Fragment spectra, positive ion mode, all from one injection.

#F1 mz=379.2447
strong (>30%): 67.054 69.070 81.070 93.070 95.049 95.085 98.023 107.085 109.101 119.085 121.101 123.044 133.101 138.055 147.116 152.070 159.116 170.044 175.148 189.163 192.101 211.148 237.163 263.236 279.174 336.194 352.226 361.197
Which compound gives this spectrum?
Best ion formula, uncertain: C20H36NaO5+. Another ion of the same compound would help confirm this. tR 334 s.
Fragment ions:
- 67.054 = C5H7+
- 69.070 = C5H9+
- 81.070 = C6H9+
- 93.070 = C7H9+
- 95.049 = C6H7O+
- 95.085 = C7H11+
- 107.085 = C8H11+
- 109.101 = C8H13+
- 119.085 = C9H11+
- 123.044 = C7H7O2+
- 133.101 = C10H13+
- 147.116 = C11H15+
- 159.116 = C12H15+
- 175.148 = C13H19+
- 189.163 = C14H21+
- 237.163 = C18H21+
- 263.236 = C18H31O+

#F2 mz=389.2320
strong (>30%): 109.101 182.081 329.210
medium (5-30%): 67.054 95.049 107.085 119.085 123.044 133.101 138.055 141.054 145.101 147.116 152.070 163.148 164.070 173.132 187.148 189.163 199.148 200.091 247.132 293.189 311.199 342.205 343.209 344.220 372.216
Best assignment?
Likely formula C23H32O5 ([M+H]+, ion C23H33O5+). Likely class: Prenol lipids. tR 334 s.
Fragment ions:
- 67.054 = C5H7+
- 95.049 = C6H7O+
- 107.085 = C8H11+
- 109.101 = C8H13+
- 119.085 = C9H11+
- 123.044 = C7H7O2+
- 133.101 = C10H13+
- 141.054 = C7H9O3+
- 145.101 = C11H13+
- 147.116 = C11H15+
- 163.148 = C12H19+
- 173.132 = C13H17+
- 187.148 = C14H19+
- 189.163 = C14H21+
- 199.148 = C15H19+
- 247.132 = C15H19O3+
- 293.189 = C21H25O+ (C2H8O4 lost)
- 311.199 = C21H27O2+ (C2H6O3 lost)
- 329.210 = C21H29O3+ (C2H4O2 lost)

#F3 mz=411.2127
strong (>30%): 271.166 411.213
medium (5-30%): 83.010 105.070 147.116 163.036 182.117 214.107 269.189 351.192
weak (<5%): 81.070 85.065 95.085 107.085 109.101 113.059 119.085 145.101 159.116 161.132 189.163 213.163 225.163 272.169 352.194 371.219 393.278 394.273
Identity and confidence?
Likely formula C23H32O5 ([M+Na]+, ion C23H32NaO5+). tR 334 s.
Fragment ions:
- 81.070 = C6H9+
- 83.010 = C2H4NaO2+
- 85.065 = C5H9O+
- 95.085 = C7H11+
- 105.070 = C8H9+
- 107.085 = C8H11+
- 109.101 = C8H13+
- 113.059 = C6H9O2+
- 119.085 = C9H11+
- 145.101 = C11H13+
- 147.116 = C11H15+
- 159.116 = C12H15+
- 161.132 = C12H17+
- 163.036 = C7H8NaO3+
- 189.163 = C14H21+
- 213.163 = C16H21+
- 225.163 = C17H21+
- 269.189 = C19H25O+
- 271.166 = C16H24NaO2+
- 351.192 = C21H28NaO3+ (C2H4O2 lost)
- 411.213 = precursor

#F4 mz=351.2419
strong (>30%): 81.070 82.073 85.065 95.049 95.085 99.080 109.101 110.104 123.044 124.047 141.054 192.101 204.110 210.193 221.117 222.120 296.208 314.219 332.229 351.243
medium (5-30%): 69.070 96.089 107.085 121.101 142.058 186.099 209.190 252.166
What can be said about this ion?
By mass alone: 141.054 C7H9O3+, 123.044 C7H7O2+, 109.101 C8H13+, 107.085 C8H11+, 99.080 C6H11O+, 95.085 C7H11+, 95.049 C6H7O+, 85.065 C5H9O+, 81.070 C6H9+, 69.070 C5H9+. No confident formula. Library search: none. tR 334 s.

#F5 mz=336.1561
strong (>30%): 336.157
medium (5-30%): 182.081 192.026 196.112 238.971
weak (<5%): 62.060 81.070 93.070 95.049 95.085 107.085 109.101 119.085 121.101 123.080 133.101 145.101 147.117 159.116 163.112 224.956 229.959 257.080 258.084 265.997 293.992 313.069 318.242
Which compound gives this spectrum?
The ion is C19H23NNaO3+. Another ion of the same compound would help confirm this. tR 334 s.

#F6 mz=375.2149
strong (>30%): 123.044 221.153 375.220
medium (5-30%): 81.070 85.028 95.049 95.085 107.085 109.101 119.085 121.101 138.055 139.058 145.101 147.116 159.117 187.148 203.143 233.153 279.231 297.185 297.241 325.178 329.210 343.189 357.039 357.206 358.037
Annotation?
Mass differences fit CH4O to 343.189, CH2O2 to 329.210. By mass alone: 159.117 C12H15+, 147.116 C11H15+, 145.101 C11H13+, 138.055 C7H8NO2+, 123.044 C7H7O2+, 119.085 C9H11+, 109.101 C8H13+, 107.085 C8H11+, 95.085 C7H11+, 95.049 C6H7O+, 85.028 C4H5O2+, 81.070 C6H9+. No confident formula. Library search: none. tR 327 s.

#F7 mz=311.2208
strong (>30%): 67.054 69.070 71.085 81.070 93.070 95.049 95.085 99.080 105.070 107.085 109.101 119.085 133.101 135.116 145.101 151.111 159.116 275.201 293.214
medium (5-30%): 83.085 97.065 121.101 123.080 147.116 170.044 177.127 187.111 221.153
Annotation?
The ion is C18H31O4+. tR 333 s.
Fragment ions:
- 67.054 = C5H7+
- 69.070 = C5H9+
- 71.085 = C5H11+
- 81.070 = C6H9+
- 83.085 = C6H11+
- 93.070 = C7H9+
- 95.049 = C6H7O+
- 95.085 = C7H11+
- 97.065 = C6H9O+
- 99.080 = C6H11O+
- 105.070 = C8H9+
- 107.085 = C8H11+
- 109.101 = C8H13+
- 119.085 = C9H11+
- 123.080 = C8H11O+
- 133.101 = C10H13+
- 135.116 = C10H15+
- 145.101 = C11H13+
- 147.116 = C11H15+
- 151.111 = C10H15O+
- 159.116 = C12H15+
- 177.127 = C12H17O+
- 221.153 = C14H21O2+ (C4H10O2 lost)
- 275.201 = C18H27O2+ (2 H2O lost)

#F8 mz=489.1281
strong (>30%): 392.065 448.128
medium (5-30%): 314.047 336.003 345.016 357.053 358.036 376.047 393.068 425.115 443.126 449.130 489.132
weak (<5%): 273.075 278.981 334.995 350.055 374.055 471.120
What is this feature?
Best ion formula, uncertain: C23H27ClNaO8+. Another ion of the same compound would help confirm this. tR 337 s.
Fragment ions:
- 273.075 = C15H13O5+
- 336.003 = C15H9ClO7+•
- 392.065 = C19H17ClO7+•
- 448.128 = C23H25ClO7+•
- 489.132 = precursor

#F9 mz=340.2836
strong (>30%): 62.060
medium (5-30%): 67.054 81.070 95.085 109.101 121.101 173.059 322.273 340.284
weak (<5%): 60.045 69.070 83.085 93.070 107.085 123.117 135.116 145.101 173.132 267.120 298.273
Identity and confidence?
Likely formula C20H37NO3 ([M+H]+, ion C20H38NO3+). Likely class: Organonitrogen compounds. tR 331 s.
Fragment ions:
- 62.060 = C2H8NO+
- 67.054 = C5H7+
- 81.070 = C6H9+
- 93.070 = C7H9+
- 95.085 = C7H11+
- 107.085 = C8H11+
- 109.101 = C8H13+
- 322.273 = C20H36NO2+ (H2O lost)
- 340.284 = precursor

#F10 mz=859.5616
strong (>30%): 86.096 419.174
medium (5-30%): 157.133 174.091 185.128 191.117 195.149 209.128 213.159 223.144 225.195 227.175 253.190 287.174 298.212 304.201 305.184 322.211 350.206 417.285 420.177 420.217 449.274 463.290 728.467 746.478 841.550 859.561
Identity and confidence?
Mass differences fit H2O to 841.550. By mass alone: 157.133 C8H17N2O+, 86.096 C5H12N+. No confident formula. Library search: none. tR 338 s.

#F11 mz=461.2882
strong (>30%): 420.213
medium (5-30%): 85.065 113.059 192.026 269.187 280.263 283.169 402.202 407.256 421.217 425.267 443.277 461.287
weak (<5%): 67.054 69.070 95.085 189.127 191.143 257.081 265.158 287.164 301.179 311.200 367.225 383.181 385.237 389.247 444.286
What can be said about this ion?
Likely formula C27H40O6 ([M+H]+, ion C27H41O6+). tR 328 s.

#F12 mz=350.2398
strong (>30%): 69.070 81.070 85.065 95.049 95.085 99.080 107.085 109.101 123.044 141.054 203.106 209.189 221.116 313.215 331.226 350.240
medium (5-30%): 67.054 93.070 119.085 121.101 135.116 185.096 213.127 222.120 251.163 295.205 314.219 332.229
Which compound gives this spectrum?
Best ion formula, uncertain: C21H33O4+. What was isolated is the M+1 isotope of that ion. tR 331 s.

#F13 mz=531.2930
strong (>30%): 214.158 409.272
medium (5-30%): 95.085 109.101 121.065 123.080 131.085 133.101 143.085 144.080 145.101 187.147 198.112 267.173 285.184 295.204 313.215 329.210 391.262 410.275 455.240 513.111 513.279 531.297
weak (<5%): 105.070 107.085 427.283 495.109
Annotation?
Best ion formula, uncertain: C30H43O8+. A better scan would help confirm this. tR 338 s.
Fragment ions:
- 95.085 = C7H11+
- 105.070 = C8H9+
- 107.085 = C8H11+
- 109.101 = C8H13+
- 121.065 = C8H9O+
- 123.080 = C8H11O+
- 131.085 = C10H11+
- 133.101 = C10H13+
- 143.085 = C11H11+
- 145.101 = C11H13+
- 187.147 = C14H19+
- 267.173 = C19H23O+
- 285.184 = C19H25O2+
- 295.204 = C21H27O+
- 313.215 = C21H29O2+
- 329.210 = C21H29O3+
- 391.262 = C27H35O2+
- 409.272 = C27H37O3+
- 427.283 = C27H39O4+
- 455.240 = C27H35O6+ (C3H8O2 lost)
- 531.297 = precursor

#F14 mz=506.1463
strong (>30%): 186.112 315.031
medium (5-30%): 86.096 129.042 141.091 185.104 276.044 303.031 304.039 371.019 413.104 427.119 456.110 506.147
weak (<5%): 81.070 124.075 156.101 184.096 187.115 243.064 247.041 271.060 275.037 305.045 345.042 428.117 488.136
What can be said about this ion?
Ranked ion formulas (unconfirmed): C24H28NO9S+ 0.65. If C24H28NO9S+: fragments: 488.136 C24H26NO8S+, 456.110 C23H22NO7S+, 427.119 C23H23O6S+, 413.104 C22H21O6S+, 315.031 C16H11O5S+, 303.031 C15H11O5S+, 271.060 C15H11O5+, 243.064 C14H11O4+, 186.112 C9H16NO3+, 141.091 C8H13O2+, 124.075 C7H10NO+, 86.096 C5H12N+. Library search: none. tR 328 s.

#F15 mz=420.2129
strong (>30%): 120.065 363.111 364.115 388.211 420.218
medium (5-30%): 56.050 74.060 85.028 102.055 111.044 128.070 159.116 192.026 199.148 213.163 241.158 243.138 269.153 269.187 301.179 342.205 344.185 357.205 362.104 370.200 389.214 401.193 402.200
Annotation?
Best ion formula, uncertain: C24H31NNaO4+. A better scan would help confirm this. tR 335 s.
Fragment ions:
- 56.050 = C3H6N+
- 74.060 = C3H8NO+
- 85.028 = C4H5O2+
- 102.055 = C4H8NO2+
- 111.044 = C6H7O2+
- 120.065 = C4H10NO3+
- 128.070 = C6H10NO2+
- 159.116 = C12H15+
- 192.026 = C7H7NNaO4+
- 199.148 = C15H19+
- 213.163 = C16H21+
- 241.158 = C17H21O+
- 243.138 = C16H19O2+
- 269.153 = C18H21O2+
- 269.187 = C17H26NaO+
- 301.179 = C19H25O3+
- 342.205 = C21H28NO3+ (C3H3NaO lost)
- 344.185 = C20H26NO4+ (C4H5Na lost)
- 357.205 = C22H29O4+ (C2H2NNa lost)
- 370.200 = C22H28NO4+ (C2H3Na lost)
- 420.218 = precursor

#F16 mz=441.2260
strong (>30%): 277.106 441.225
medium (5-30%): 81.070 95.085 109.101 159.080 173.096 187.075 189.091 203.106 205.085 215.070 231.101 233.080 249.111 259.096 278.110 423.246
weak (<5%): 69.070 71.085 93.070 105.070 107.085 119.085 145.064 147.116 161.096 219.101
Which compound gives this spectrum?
Likely formula C26H32O6 ([M+H]+, ion C26H33O6+). tR 336 s.
Fragment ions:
- 71.085 = C5H11+
- 81.070 = C6H9+
- 95.085 = C7H11+
- 105.070 = C8H9+
- 109.101 = C8H13+
- 159.080 = C11H11O+
- 161.096 = C11H13O+
- 173.096 = C12H13O+
- 187.075 = C12H11O2+
- 189.091 = C12H13O2+
- 203.106 = C13H15O2+
- 205.085 = C12H13O3+
- 215.070 = C13H11O3+
- 219.101 = C13H15O3+
- 231.101 = C14H15O3+
- 233.080 = C13H13O4+
- 249.111 = C14H17O4+
- 259.096 = C15H15O4+
- 277.106 = C15H17O5+
- 441.225 = precursor

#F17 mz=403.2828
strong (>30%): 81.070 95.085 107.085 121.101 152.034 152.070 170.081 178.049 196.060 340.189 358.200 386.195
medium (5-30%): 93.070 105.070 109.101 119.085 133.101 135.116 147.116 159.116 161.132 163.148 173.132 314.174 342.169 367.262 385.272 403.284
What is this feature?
The ion is C25H39O4+. tR 335 s.
Fragment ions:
- 81.070 = C6H9+
- 93.070 = C7H9+
- 95.085 = C7H11+
- 105.070 = C8H9+
- 107.085 = C8H11+
- 109.101 = C8H13+
- 119.085 = C9H11+
- 133.101 = C10H13+
- 135.116 = C10H15+
- 147.116 = C11H15+
- 159.116 = C12H15+
- 161.132 = C12H17+
- 163.148 = C12H19+
- 173.132 = C13H17+
- 367.262 = C25H35O2+ (2 H2O lost)
- 385.272 = C25H37O3+ (H2O lost)
- 403.284 = precursor

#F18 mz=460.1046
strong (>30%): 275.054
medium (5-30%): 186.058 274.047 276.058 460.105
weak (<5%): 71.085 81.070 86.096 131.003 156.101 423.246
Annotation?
Ranked ion formulas (unconfirmed): C22H22NO8S+ 0.69. If C22H22NO8S+: fragment formulas: 275.054 C14H11O6+, 186.058 C8H12NO2S+, 86.096 C5H12N+. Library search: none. tR 337 s.

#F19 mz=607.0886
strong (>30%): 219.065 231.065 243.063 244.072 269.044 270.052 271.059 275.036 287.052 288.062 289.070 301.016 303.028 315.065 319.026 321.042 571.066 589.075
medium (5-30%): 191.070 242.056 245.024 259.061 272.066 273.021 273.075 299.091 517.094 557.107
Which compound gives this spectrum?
Best ion formula, uncertain: C30H23O12S+. tR 330 s.
Fragment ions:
- 191.070 = C11H11O3+
- 219.065 = C12H11O4+
- 231.065 = C13H11O4+
- 242.056 = C14H10O4+•
- 244.072 = C14H12O4+•
- 269.044 = C15H9O5+
- 270.052 = C15H10O5+•
- 271.059 = C15H11O5+
- 272.066 = C15H12O5+•
- 273.021 = C14H9O4S+
- 273.075 = C15H13O5+
- 275.036 = C14H11O4S+
- 287.052 = C19H11OS+
- 288.062 = C15H12O6+•
- 289.070 = C15H13O6+
- 299.091 = C17H15O5+
- 301.016 = C15H9O5S+
- 315.065 = C20H11O4+
- 319.026 = C15H11O6S+
- 321.042 = C15H13O6S+
- 517.094 = C28H21O8S+ (C2H2O4 lost)
- 557.107 = C30H21O11+ (H2OS lost)
- 571.066 = C30H19O10S+ (2 H2O lost)

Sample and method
Organism or sample type: Alternaria
Mass spectrometer: Q Exactive
Study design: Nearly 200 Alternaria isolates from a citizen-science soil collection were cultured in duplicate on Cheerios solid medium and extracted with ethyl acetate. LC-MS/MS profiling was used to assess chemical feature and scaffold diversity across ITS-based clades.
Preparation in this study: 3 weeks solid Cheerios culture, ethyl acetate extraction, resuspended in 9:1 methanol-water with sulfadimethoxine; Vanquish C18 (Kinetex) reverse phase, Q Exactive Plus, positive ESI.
Extract: ethyl acetate
Material: fungal culture extract
Method: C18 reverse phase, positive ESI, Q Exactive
Time: 3 weeks
Title: Chemical and Genetic Fungal Diversity
Keywords: LCMS, ALTERNARIA
MassIVE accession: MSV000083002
